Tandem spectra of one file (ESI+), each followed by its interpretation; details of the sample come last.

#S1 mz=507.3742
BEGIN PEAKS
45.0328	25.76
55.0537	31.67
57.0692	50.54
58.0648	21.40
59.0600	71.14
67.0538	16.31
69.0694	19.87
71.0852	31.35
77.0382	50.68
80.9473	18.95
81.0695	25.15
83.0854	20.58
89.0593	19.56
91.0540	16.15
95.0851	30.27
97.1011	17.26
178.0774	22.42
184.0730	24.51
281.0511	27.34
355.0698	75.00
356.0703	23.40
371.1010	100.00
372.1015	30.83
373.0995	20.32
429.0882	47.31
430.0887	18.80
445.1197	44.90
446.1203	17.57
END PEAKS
By mass alone: 97.1011 C7H13+, 91.0540 C7H7+, 89.0593 C4H9O2+, 83.0854 C6H11+, 81.0695 C6H9+, 77.0382 C6H5+, 71.0852 C5H11+, 67.0538 C5H7+, 59.0600 C2H7N2+, 58.0648 C3H8N+. Possible markers: 91.0540 (benzyl or tropylium), 89.0593 (polyethylene glycol unit). Formula: undetermined. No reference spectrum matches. tR 1081 s.

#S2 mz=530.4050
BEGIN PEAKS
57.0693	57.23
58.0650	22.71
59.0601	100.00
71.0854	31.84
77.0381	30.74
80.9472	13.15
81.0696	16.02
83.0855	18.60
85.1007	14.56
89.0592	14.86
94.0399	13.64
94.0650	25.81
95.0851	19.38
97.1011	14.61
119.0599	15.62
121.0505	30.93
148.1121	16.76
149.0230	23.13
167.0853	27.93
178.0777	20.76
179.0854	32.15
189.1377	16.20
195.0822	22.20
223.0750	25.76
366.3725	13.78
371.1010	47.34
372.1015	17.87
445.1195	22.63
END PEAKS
By mass alone: 149.0230 C8H5O3+, 148.1121 C10H14N+, 97.1011 C7H13+, 94.0650 C6H8N+, 94.0399 C4H4N3+, 83.0855 C6H11+, 81.0696 C6H9+, 71.0854 C5H11+, 59.0601 C2H7N2+, 58.0650 C3H8N+. Possible markers: 149.0230 (phthalate). Formula: undetermined. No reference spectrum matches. tR 1082 s.

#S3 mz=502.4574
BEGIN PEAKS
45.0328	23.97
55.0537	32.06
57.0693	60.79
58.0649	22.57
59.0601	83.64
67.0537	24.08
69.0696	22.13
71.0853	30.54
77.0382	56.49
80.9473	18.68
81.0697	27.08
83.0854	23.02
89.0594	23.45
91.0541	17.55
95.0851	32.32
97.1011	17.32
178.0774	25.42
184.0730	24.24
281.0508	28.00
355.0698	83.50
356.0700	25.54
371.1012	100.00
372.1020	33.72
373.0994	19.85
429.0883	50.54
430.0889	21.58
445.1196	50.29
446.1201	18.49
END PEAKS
By mass alone: 97.1011 C7H13+, 91.0541 C7H7+, 89.0594 C4H9O2+, 83.0854 C6H11+, 81.0697 C6H9+, 71.0853 C5H11+, 69.0696 C5H9+, 59.0601 C2H7N2+, 58.0649 C3H8N+. Possible markers: 91.0541 (benzyl or tropylium), 89.0594 (polyethylene glycol unit). Formula: undetermined. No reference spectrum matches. tR 1082 s.

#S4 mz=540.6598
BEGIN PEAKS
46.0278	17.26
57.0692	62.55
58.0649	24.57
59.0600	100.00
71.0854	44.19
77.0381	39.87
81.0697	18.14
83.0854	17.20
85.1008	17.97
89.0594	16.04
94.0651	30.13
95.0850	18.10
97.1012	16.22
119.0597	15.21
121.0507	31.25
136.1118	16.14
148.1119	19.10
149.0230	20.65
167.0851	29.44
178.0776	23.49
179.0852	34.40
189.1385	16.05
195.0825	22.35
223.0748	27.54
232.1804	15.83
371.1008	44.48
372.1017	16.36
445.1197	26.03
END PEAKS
By mass alone: 149.0230 C8H5O3+, 148.1119 C10H14N+, 136.1118 C9H14N+, 97.1012 C7H13+, 94.0651 C6H8N+, 89.0594 C4H9O2+, 85.1008 C6H13+, 83.0854 C6H11+, 81.0697 C6H9+, 71.0854 C5H11+, 59.0600 C2H7N2+, 58.0649 C3H8N+. Possible markers: 149.0230 (phthalate), 89.0594 (polyethylene glycol unit). Formula: undetermined. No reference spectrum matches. tR 1083 s.

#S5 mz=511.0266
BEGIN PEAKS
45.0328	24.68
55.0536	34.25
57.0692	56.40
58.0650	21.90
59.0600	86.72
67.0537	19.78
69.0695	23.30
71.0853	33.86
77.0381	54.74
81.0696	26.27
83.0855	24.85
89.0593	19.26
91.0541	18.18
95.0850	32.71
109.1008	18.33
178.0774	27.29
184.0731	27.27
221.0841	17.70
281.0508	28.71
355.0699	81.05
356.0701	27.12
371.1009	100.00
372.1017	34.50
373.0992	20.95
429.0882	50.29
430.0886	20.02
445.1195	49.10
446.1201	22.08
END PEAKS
By mass alone: 109.1008 C8H13+, 91.0541 C7H7+, 83.0855 C6H11+, 81.0696 C6H9+, 71.0853 C5H11+, 69.0695 C5H9+, 59.0600 C2H7N2+, 58.0650 C3H8N+. Possible markers: 91.0541 (benzyl or tropylium). Formula: undetermined. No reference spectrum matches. tR 1083 s.

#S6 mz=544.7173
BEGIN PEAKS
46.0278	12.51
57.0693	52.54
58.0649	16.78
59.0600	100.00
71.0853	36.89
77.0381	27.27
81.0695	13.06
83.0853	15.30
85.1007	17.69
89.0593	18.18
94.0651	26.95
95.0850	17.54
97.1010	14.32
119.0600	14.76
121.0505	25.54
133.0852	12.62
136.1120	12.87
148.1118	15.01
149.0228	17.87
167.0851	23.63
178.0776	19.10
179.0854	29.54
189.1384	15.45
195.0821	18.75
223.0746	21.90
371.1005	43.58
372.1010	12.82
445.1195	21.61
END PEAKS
By mass alone: 148.1118 C10H14N+, 136.1120 C9H14N+, 119.0600 C7H7N2+, 97.1010 C7H13+, 94.0651 C6H8N+, 89.0593 C4H9O2+, 83.0853 C6H11+, 81.0695 C6H9+, 71.0853 C5H11+, 59.0600 C2H7N2+, 58.0649 C3H8N+. Possible markers: 89.0593 (polyethylene glycol unit). Formula: undetermined. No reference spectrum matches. tR 1083 s.

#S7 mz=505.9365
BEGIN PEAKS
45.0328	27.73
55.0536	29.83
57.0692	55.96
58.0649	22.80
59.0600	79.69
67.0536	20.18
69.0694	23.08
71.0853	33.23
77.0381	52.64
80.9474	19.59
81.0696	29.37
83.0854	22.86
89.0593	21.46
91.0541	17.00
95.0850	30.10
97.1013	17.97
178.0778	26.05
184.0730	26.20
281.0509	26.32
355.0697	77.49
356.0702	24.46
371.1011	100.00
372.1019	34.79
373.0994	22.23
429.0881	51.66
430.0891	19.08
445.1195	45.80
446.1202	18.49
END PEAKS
By mass alone: 97.1013 C7H13+, 91.0541 C7H7+, 89.0593 C4H9O2+, 83.0854 C6H11+, 81.0696 C6H9+, 71.0853 C5H11+, 59.0600 C2H7N2+, 58.0649 C3H8N+. Possible markers: 91.0541 (benzyl or tropylium), 89.0593 (polyethylene glycol unit). Formula: undetermined. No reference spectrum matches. tR 1084 s.

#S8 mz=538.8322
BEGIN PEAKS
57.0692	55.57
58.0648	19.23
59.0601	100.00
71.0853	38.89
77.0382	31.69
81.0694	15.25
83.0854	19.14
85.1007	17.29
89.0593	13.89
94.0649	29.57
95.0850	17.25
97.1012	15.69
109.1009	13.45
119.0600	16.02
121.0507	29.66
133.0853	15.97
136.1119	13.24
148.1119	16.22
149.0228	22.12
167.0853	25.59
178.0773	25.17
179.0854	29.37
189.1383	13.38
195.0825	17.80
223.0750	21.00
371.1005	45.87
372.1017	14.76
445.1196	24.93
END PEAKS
By mass alone: 148.1119 C10H14N+, 136.1119 C9H14N+, 109.1009 C8H13+, 97.1012 C7H13+, 94.0649 C6H8N+, 83.0854 C6H11+, 77.0382 C6H5+, 71.0853 C5H11+, 59.0601 C2H7N2+, 58.0648 C3H8N+. Formula: undetermined. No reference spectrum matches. tR 1084 s.

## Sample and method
Species named by the depositors: Water
Sample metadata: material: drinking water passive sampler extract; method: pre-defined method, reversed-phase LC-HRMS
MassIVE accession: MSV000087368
